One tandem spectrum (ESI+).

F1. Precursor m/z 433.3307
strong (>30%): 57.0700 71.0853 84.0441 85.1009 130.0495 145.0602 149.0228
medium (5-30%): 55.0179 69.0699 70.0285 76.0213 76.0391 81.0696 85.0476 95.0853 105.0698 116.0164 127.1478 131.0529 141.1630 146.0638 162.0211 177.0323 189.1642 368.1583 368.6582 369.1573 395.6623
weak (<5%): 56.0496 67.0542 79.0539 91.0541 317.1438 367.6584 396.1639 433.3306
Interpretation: Ion formula probably C27H45O4+. Retention time: 311 s.

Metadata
Species: Mus musculus
MS platform: Q Exactive
Project: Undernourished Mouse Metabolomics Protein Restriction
